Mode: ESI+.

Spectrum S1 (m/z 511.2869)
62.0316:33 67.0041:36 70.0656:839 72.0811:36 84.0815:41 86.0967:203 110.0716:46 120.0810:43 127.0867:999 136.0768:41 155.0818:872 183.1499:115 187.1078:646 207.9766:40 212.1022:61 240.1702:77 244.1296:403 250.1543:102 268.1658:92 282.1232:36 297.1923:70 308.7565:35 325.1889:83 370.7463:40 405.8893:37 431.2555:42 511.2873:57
Ion formula probably C23H39N6O7+. RT = 139 s.
Structure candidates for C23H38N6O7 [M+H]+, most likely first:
CC(C)CC(NC(=O)C1CCCN1C(=O)CN)C(=O)NCC(=O)N1CCCC1C(=O)NC(C)C(=O)O (in silico) 0.10
other 0.90
Annotated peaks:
511.2873 C23H39N6O7+ precursor
297.1923 C14H25N4O3+
268.1658 C13H22N3O3+
244.1296 C10H18N3O4+
240.1702 C12H22N3O2+
187.1078 C8H15N2O3+
183.1499 C10H19N2O+
155.0818 C7H11N2O2+
136.0768 C8H10NO+
127.0867 C6H11N2O+
120.0810 C8H10N+
110.0716 C5H8N3+
86.0967 C5H12N+
84.0815 C5H10N+
70.0656 C4H8N+

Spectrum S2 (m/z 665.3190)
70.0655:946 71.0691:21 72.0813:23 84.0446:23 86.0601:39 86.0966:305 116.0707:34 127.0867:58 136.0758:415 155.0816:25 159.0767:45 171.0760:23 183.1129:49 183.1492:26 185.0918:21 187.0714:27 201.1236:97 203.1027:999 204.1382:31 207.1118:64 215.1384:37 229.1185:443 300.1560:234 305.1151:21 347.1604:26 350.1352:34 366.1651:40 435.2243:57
Low-mass fragments fit 136.0758 C8H10NO+, 127.0867 C6H11N2O+, 86.0966 C5H12N+, 70.0655 C4H8N+. Commonly read as 136.0758 (tyrosine immonium), 86.0966 (leucine or isoleucine immonium), 70.0655 (proline immonium), though other structures fit. Ranked ion formulas (unconfirmed): C35H45N4O9+ (score 0.16, explains 94%). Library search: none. RT = 198 s

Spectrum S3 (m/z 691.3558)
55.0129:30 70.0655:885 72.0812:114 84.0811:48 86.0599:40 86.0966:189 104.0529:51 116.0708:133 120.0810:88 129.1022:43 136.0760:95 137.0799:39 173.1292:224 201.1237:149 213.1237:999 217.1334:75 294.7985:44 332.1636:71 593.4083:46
Low-mass fragments fit 173.1292 C8H17N2O2+, 136.0760 C8H10NO+, 120.0810 C8H10N+, 116.0708 C5H10NO2+, 86.0966 C5H12N+, 72.0812 C4H10N+, 70.0655 C4H8N+. Commonly read as 86.0966 (leucine or isoleucine immonium), 70.0655 (proline immonium), though other structures fit. No formula scored well. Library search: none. RT = 339 s

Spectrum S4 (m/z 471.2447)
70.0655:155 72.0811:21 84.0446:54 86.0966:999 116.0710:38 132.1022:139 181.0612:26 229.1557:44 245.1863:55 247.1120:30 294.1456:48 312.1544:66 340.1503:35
Ion formula probably C21H35N4O8+. RT = 346 s.
Annotated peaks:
294.1456 C14H20N3O4+
245.1863 C12H25N2O3+
229.1557 C11H21N2O3+
132.1022 C6H14NO2+
86.0966 C5H12N+
84.0446 C4H6NO+
70.0655 C4H8N+

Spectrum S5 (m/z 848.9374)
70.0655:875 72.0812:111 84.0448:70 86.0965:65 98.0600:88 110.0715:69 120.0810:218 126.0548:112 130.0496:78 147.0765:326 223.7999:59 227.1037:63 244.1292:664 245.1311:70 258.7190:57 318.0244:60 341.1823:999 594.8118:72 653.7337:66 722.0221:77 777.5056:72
Low-mass fragments fit 147.0765 C5H11N2O3+, 130.0496 C5H8NO3+, 126.0548 C6H8NO2+, 120.0810 C8H10N+, 110.0715 C5H8N3+, 98.0600 C5H8NO+, 86.0965 C5H12N+, 84.0448 C4H6NO+, 72.0812 C4H10N+, 70.0655 C4H8N+. Commonly read as 120.0810 (phenylalanine immonium), 70.0655 (proline immonium), though other structures fit. No formula scored well. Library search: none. RT = 375 s

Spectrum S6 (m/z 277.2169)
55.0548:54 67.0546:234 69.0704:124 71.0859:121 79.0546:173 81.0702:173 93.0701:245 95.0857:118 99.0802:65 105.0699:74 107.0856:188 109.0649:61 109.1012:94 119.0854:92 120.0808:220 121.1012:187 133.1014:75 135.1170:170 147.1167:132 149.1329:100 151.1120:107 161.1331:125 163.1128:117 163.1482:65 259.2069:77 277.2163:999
Losses from the precursor: H2O to 259.2069. Low-mass fragments fit 163.1482 C12H19+, 161.1331 C12H17+, 151.1120 C10H15O+, 149.1329 C11H17+, 147.1167 C11H15+, 135.1170 C10H15+, 133.1014 C10H13+, 121.1012 C9H13+, 119.0854 C9H11+, 109.1012 C8H13+, 109.0649 C7H9O+, 107.0856 C8H11+, 105.0699 C8H9+, 99.0802 C6H11O+, 95.0857 C7H11+, 93.0701 C7H9+, 81.0702 C6H9+, 79.0546 C6H7+, 71.0859 C5H11+, 69.0704 C5H9+, 67.0546 C5H7+, 55.0548 C4H7+. No formula scored well. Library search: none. RT = 489 s

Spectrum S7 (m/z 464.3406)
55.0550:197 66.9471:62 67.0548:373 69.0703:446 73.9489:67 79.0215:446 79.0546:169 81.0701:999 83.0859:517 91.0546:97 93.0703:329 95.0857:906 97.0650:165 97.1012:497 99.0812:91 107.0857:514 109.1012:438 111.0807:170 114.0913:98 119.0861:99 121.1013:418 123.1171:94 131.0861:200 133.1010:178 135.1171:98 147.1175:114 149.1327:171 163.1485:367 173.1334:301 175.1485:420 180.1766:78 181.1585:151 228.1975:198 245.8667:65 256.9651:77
Low-mass fragments fit 163.1485 C12H19+, 149.1327 C11H17+, 147.1175 C11H15+, 135.1171 C10H15+, 133.1010 C10H13+, 131.0861 C10H11+, 123.1171 C9H15+, 121.1013 C9H13+, 119.0861 C9H11+, 114.0913 C6H12NO+, 111.0807 C7H11O+, 109.1012 C8H13+, 107.0857 C8H11+, 97.1012 C7H13+, 97.0650 C6H9O+, 95.0857 C7H11+, 93.0703 C7H9+, 91.0546 C7H7+, 83.0859 C6H11+, 81.0701 C6H9+, 79.0546 C6H7+, 69.0703 C5H9+, 67.0548 C5H7+. Ranked ion formulas (unconfirmed): C24H50NO5S+ (score 0.47, explains 88%). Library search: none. RT = 725 s

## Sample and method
Species: Bacteroides thetaiotaomicron
MS platform: Q Exactive
Preparation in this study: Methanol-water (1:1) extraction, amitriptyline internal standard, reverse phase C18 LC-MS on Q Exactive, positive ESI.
Strain: VPI-5482
Method: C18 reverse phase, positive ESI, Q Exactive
Time: 6 h
Setting: anaerobic
Material: culture supernatant
Dose: 100 uL
Treatment: reference chemical mix
Medium: diluted BHI
Extract: methanol-water (1:1)
Title: Bacteroides thetaiotaomicron
